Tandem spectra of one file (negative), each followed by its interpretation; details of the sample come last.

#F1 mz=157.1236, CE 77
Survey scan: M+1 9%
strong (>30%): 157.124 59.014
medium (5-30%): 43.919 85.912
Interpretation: Ion C9H17O2-, likely [M-H]- of C9H18O2; structure open. Confidence 0.83. Observed at 1.8 min.
Peak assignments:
m/z 59.014 C2H3O2- loss of C7H14
m/z 157.124 C9H17O2- (precursor)
Candidates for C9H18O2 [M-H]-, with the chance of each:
Heptyl acetate, CCCCCCCOC(C)=O (0.28)
none of these (0.72)

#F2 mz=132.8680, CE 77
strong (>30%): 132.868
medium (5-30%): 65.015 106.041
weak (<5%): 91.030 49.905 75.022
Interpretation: No formula scored well. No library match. Observed at 1.8 min.

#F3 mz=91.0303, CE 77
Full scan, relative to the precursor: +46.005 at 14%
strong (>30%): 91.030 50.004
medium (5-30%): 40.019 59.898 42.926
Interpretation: Composition C5H3N2-; not identified further. Observed at 1.8 min.

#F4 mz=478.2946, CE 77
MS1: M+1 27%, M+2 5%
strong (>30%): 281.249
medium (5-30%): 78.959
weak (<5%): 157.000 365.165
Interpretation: Ion C23H45NO7P-, likely [M-H]- of C23H46NO7P; structure open. Confidence 0.99. Observed at 1.8 min.
Peak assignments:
m/z 78.959 O3P-
m/z 281.249 C18H33O2-

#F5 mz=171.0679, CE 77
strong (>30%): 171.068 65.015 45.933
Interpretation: Ion C9H7N4-, likely [M-H]- of C9H8N4; structure open. A better scan would help confirm this. Confidence 0.88. The spectrum may be mixed. Observed at 1.8 min.
Peak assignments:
m/z 65.015 C3HN2-
m/z 171.068 C9H7N4- (precursor)
Candidates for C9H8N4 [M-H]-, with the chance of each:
2-ethylpropane-1,1,3,3-tetracarbonitrile, CCC(C(C#N)C#N)C(C#N)C#N (0.28)
2,2-dimethylpropane-1,1,3,3-tetracarbonitrile, CC(C)(C(C#N)C#N)C(C#N)C#N (0.20)
2-amino-4,6-dimethylpyridine-3,5-dicarbonitrile, Cc1nc(N)c(C#N)c(C)c1C#N (0.08)
4-amino-2-methylpenta-1,3-diene-1,1,3-tricarbonitrile, CC(N)=C(C#N)C(C)=C(C#N)C#N (0.03)
none of these (0.41)

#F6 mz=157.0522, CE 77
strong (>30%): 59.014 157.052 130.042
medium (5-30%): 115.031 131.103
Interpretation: Ion C8H5N4-, likely [M-H]- of C8H6N4; structure open. The spectrum may be mixed. Observed at 1.8 min.

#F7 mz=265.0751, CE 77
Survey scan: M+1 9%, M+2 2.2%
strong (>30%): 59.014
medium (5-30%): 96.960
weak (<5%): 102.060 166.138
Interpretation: Ion formula probably C10H17O6S-. Confidence 0.86. Observed at 1.8 min.
Peak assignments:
m/z 59.014 C2H3O2-
m/z 96.960 HO4S-

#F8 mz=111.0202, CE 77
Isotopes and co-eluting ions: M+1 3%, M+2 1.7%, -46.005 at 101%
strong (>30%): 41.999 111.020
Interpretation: Composition C4H3N2O2-; not identified further. A better scan would help confirm this. Confidence 0.98. Observed at 1.8 min.
Peak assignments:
m/z 41.999 CNO- loss of C3H3NO
m/z 111.020 C4H3N2O2- (precursor)

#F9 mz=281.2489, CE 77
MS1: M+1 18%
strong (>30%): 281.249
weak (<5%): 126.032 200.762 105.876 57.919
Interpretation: Composition C18H33O2-; not identified further. May be an in-source fragment. Observed at 1.8 min.

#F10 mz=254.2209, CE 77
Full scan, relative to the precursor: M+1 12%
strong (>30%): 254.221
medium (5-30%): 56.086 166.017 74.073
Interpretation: Ion formula probably C16H29O2-. The selected precursor is its M+1 isotope peak. Observed at 1.8 min.

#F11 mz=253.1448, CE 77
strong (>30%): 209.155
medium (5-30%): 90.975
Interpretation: Ion C14H21O4-, likely [M-H]- of C14H22O4; structure open. A better scan would help confirm this. Confidence 0.73. The spectrum may be mixed. Observed at 1.8 min.
Peak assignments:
m/z 209.155 C13H21O2- loss of CO2
Candidates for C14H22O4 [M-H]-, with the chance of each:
C=C1C(=O)OC(CCCCCCCC)C1C(=O)O (0.32)
none of these (0.68)

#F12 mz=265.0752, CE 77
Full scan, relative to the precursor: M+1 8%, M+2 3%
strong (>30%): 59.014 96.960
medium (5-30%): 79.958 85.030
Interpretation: Ion C10H17O6S-, likely [M-H]- of C10H18O6S; structure open. A better scan would help confirm this. Confidence 0.71. Observed at 1.9 min.
Peak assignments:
m/z 59.014 C2H3O2-
m/z 85.030 C4H5O2-
m/z 96.960 HO4S-

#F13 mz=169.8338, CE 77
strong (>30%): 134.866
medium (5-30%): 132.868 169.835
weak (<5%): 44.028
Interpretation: Reads as inorganic or metal-containing ion. A better scan would help confirm this. Confidence 0.78. Observed at 1.9 min.

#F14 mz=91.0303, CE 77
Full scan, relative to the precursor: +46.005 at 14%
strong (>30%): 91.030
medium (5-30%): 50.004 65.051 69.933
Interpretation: Ion C5H3N2-, likely [M-H]- of C5H4N2; structure open. Observed at 1.9 min.

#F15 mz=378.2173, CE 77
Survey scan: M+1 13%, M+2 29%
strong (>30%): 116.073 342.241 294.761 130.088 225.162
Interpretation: Ion C17H33ClN3O4-, likely [M+Cl]- of C17H33N3O4; structure open. A better scan would help confirm this. Confidence 0.89. Observed at 1.9 min.
Peak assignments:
m/z 116.073 C5H10NO2-
m/z 130.088 C6H12NO2-
m/z 225.162 C12H21N2O2-
m/z 342.241 C17H32N3O4- loss of HCl

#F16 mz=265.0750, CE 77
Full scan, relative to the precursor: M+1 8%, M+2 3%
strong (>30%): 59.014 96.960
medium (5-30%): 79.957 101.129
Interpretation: Ion C10H17O6S-, likely [M-H]- of C10H18O6S; structure open. A better scan would help confirm this. Confidence 0.71. Observed at 1.9 min.
Peak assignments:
m/z 59.014 C2H3O2-
m/z 96.960 HO4S-

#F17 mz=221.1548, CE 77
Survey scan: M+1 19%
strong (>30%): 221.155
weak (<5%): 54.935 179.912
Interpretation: Ion formula probably C14H21O2-. A better scan would help confirm this. Observed at 1.9 min.

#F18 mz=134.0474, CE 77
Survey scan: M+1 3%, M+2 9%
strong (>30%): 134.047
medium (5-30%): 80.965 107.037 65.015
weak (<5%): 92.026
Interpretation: Composition C5H4N5-; not identified further. Confidence 1.00. Observed at 1.9 min.
Peak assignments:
m/z 65.015 C3HN2- loss of C2H3N3
m/z 92.026 C4H2N3- loss of CH2N2
m/z 107.037 C4H3N4- loss of HCN
m/z 134.047 C5H4N5- (precursor)

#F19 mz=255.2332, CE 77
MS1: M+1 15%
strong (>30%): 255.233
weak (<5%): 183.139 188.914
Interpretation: Composition C16H31O2-; not identified further. A better scan would help confirm this. Confidence 0.90. Observed at 2.0 min.
Peak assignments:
m/z 183.139 C11H19O2- loss of C5H12
m/z 255.233 C16H31O2- (precursor)

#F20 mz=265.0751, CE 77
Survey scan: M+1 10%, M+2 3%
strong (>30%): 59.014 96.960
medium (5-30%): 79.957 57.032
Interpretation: Ion C10H17O6S-, likely [M-H]- of C10H18O6S; structure open. A better scan would help confirm this. Confidence 0.74. Observed at 2.0 min.
Peak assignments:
m/z 59.014 C2H3O2-
m/z 96.960 HO4S-

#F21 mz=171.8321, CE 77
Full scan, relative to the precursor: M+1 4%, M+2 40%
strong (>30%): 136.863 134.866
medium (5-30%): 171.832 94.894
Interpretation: Reads as inorganic or metal-containing ion. A better scan would help confirm this. Confidence 0.78. Observed at 2.0 min.

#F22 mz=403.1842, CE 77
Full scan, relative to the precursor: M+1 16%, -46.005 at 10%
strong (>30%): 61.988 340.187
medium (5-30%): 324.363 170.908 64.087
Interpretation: Tentative formulas, best first: C16H27N4O8- (53% of fragment height). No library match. Observed at 2.0 min.

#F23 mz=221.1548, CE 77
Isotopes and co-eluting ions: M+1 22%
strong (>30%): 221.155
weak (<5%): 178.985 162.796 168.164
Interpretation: Ion formula probably C14H21O2-. May be an in-source fragment. Observed at 2.0 min.

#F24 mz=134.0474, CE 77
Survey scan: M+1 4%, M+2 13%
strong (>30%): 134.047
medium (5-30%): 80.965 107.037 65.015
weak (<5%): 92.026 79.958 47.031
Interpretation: Composition C5H4N5-; not identified further. Confidence 1.00. Observed at 2.0 min.
Peak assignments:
m/z 65.015 C3HN2- loss of C2H3N3
m/z 92.026 C4H2N3- loss of CH2N2
m/z 107.037 C4H3N4- loss of HCN
m/z 134.047 C5H4N5- (precursor)

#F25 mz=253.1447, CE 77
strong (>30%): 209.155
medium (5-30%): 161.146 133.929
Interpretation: Ion C14H21O4-, likely [M-H]- of C14H22O4; structure open. Confidence 0.78. The spectrum may be mixed. Observed at 2.0 min.
Peak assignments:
m/z 209.155 C13H21O2- loss of CO2
Candidates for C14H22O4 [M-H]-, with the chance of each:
C=C1C(=O)OC(CCCCCCCC)C1C(=O)O (0.36)
4-methyl-2-octyl-5-oxo-2H-furan-3-carboxylic acid, CCCCCCCCC1OC(=O)C(C)=C1C(=O)O (0.03)
none of these (0.61)

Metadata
Species: Escherichia coli
Mass spectrometer: Thermo Orbitrap Exploris 240
Time: 0 h
Dose: 4x MIC
Strain: clinical isolate
Material: bacterial cell pellet
Dataset: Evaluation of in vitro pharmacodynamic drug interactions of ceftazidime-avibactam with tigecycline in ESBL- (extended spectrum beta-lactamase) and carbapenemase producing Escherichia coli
